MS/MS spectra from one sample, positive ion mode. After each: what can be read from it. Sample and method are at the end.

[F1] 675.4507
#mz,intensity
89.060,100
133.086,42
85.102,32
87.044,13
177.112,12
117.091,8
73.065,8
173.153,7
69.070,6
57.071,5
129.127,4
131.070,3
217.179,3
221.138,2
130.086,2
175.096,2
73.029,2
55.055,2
Tentative composition C32H67O14+. Another ion of the same compound would help confirm this. (p = 0.71). Retention 156 s.
Annotated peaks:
57.071: C4H9+
69.070: C5H9+
73.065: C4H9O+
85.102: C6H13+
87.044: C4H7O2+
89.060: C4H9O2+
117.091: C6H13O2+
173.153: C10H21O2+

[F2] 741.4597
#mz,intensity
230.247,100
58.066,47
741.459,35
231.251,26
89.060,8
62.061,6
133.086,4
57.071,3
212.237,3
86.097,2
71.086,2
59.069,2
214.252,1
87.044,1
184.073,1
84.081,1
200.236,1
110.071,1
Tentative composition C34H70NaO15+. Another ion of the same compound would help confirm this. Some main peaks are unassigned, so the spectrum may be mixed. Retention 157 s.

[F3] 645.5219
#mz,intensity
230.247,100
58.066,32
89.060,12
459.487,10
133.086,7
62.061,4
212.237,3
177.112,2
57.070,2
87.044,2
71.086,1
Low-mass fragments fit 89.060 C4H9O2+, 58.066 C3H8N+. No formula scored well. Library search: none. Retention 157 s.

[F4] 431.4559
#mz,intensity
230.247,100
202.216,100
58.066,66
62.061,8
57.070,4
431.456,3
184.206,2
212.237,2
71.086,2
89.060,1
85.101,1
Low-mass fragments fit 62.061 C2H8NO+, 58.066 C3H8N+. No formula scored well. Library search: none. Retention 157 s.

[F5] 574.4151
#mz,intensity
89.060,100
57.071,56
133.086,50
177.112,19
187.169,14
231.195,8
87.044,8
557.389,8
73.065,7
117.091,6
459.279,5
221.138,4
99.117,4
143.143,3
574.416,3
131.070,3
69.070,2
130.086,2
[M+NH4]+ of C27H56O11; best candidate, uncertain: CCCCCCCOCCOCCOCCOCCOCCOCCOCCOCCOCCOCCO. (p = 0.64). Retention 159 s.
Structure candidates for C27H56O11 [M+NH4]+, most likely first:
CCCCCCCOCCOCCOCCOCCOCCOCCOCCOCCOCCOCCO: 0.64
something else: 0.36
Annotated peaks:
57.071: C4H9+
73.065: C4H9O+
87.044: C4H7O2+
89.060: C4H9O2+
99.117: C7H15+
117.091: C6H13O2+
187.169: C11H23O2+
221.138: C10H21O5+
231.195: C13H27O3+
459.279: C20H43O11+ loss of C7H17N
557.389: C27H57O11+ loss of NH3
574.416: precursor

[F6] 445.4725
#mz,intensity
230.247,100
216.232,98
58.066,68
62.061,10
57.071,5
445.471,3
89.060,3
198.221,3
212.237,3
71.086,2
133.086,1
Low-mass fragments fit 62.061 C2H8NO+, 58.066 C3H8N+, 57.071 C4H9+. No formula scored well. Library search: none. Retention 159 s.

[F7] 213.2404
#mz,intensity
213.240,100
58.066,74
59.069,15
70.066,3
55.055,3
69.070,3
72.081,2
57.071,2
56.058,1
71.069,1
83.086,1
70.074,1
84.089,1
Composition C14H30N+; not identified further. The selected precursor is its M+1 isotope peak. (p = 0.98). Retention 160 s.

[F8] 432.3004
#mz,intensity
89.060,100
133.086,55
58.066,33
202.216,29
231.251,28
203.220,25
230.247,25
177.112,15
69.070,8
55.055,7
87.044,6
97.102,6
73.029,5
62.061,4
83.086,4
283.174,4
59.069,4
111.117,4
Low-mass fragments fit 97.102 C7H13+, 89.060 C4H9O2+, 87.044 C4H7O2+, 73.029 C3H5O2+, 69.070 C5H9+, 58.066 C3H8N+, 55.055 C4H7+. Often a marker: 89.060 (polyethylene glycol unit); isomers are possible. No formula scored well. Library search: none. Retention 160 s.

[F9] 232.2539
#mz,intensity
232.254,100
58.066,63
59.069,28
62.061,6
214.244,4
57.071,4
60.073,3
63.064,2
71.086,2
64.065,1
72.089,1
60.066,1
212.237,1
No formula scored well. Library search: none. Retention 160 s.

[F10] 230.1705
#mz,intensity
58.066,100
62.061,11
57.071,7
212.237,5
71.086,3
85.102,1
Low-mass fragments fit 58.066 C3H8N+, 57.071 C4H9+. No formula scored well. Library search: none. Retention 160 s.

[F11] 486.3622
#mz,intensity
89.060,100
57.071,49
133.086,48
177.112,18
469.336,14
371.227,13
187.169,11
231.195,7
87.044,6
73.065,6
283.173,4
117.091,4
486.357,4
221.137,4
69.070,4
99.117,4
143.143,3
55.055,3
[M+NH4]+ of C23H48O9; best candidate, uncertain: CCCCCCCOCCOCCOCCOCCOCCOCCOCCOCCO. (p = 0.53). Retention 161 s.
Structure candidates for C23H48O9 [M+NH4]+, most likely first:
CCCCCCCOCCOCCOCCOCCOCCOCCOCCOCCO: 0.53
CCC(C)CCCOCCOCCOCCOCCOCCOCCOCCOCCO: 0.03
something else: 0.44
Annotated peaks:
57.071: C4H9+
73.065: C4H9O+
87.044: C4H7O2+
89.060: C4H9O2+
117.091: C6H13O2+
187.169: C11H23O2+
231.195: C13H27O3+
371.227: C16H35O9+ loss of C7H17N
469.336: C23H49O9+ loss of NH3

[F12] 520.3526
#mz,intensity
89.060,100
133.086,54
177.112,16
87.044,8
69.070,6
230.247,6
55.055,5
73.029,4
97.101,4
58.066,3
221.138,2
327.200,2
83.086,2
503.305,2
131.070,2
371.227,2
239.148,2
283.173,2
Low-mass fragments fit 89.060 C4H9O2+, 87.044 C4H7O2+, 69.070 C5H9+. Often a marker: 89.060 (polyethylene glycol unit); isomers are possible. No formula scored well. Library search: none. Retention 161 s.

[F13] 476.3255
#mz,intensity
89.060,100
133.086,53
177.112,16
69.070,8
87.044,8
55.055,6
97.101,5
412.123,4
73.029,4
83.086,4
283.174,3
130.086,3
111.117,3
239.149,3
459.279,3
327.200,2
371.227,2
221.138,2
Low-mass fragments fit 89.060 C4H9O2+, 87.044 C4H7O2+, 69.070 C5H9+, 55.055 C4H7+. Often a marker: 89.060 (polyethylene glycol unit); isomers are possible. No formula scored well. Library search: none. Retention 161 s.

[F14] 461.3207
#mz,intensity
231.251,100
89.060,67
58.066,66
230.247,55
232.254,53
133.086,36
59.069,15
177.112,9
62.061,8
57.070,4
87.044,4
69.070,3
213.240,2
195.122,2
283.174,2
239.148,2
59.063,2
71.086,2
Low-mass fragments fit 89.060 C4H9O2+, 62.061 C2H8NO+, 58.066 C3H8N+. Often a marker: 89.060 (polyethylene glycol unit); isomers are possible. No formula scored well. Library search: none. Retention 162 s.

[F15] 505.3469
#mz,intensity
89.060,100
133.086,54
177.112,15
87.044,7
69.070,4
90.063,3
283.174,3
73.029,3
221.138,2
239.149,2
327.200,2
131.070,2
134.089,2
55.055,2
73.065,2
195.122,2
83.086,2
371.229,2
Low-mass fragments fit 89.060 C4H9O2+, 87.044 C4H7O2+. Often a marker: 89.060 (polyethylene glycol unit); isomers are possible. No formula scored well. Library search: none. Retention 162 s.

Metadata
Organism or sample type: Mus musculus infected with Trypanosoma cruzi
Mass spectrometer: q-exactive plus
Treatment: Trypanosoma cruzi infection
Material: left ventricle, inner wall
Health: chronic Chagas disease
Study: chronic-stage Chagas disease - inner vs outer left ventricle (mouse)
